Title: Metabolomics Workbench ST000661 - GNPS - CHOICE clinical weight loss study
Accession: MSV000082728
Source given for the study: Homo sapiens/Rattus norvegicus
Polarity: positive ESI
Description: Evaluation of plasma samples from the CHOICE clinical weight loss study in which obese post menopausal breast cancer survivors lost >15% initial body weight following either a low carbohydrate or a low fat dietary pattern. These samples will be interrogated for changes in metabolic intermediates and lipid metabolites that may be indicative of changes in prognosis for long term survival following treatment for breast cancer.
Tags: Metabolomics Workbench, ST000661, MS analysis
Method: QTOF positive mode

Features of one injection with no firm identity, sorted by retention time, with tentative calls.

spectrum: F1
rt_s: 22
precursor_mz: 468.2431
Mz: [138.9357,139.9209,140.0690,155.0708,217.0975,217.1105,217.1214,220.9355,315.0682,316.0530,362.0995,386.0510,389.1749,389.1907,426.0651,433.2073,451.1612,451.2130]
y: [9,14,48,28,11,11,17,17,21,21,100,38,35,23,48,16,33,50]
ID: Ion formula probably C20H38NO11+. A better scan would help confirm this.

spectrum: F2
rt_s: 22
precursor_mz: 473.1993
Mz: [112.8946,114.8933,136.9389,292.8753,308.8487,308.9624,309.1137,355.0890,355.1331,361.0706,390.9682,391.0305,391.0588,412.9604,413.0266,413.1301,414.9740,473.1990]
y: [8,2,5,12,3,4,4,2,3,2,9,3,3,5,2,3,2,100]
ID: Ion formula probably C20H34NaO11+. Another ion of the same compound would help confirm this.

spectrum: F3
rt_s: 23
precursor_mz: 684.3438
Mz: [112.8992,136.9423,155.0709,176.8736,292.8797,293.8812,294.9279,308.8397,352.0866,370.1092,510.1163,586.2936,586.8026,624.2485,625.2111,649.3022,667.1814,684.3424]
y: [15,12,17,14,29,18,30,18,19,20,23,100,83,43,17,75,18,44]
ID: Composition C30H54NO16+; not identified further. A better scan would help confirm this.

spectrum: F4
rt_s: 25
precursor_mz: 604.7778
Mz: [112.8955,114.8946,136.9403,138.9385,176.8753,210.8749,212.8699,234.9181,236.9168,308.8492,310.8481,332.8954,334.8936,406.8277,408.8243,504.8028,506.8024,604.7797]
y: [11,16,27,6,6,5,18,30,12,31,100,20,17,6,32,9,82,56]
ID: Reads as inorganic or metal-containing ion.

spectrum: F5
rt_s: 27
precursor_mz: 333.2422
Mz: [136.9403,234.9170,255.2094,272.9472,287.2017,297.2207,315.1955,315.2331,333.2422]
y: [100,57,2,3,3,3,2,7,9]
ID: Ion formula probably C21H33O3+. Much of the strong signal is not assigned to this ion.

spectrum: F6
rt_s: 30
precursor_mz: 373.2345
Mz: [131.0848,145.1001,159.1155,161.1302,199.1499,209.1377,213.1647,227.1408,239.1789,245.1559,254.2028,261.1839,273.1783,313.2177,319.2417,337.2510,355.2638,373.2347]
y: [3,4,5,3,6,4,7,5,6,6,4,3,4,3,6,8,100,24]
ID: Composition C21H34NaO4+; not identified further. Another ion of the same compound would help confirm this.

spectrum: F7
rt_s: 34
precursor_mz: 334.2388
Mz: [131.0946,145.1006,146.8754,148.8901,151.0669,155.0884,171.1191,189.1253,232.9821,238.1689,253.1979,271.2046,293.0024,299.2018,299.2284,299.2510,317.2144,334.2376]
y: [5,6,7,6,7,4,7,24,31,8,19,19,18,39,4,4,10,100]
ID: Ion formula probably C20H32NO3+. Another ion of the same compound would help confirm this.

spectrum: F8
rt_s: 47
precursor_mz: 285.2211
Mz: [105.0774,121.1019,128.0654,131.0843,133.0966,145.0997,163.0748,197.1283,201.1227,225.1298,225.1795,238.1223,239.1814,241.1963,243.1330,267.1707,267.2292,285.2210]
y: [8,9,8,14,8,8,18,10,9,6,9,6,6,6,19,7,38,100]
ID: Composition C20H29O+; not identified further. A better scan would help confirm this.
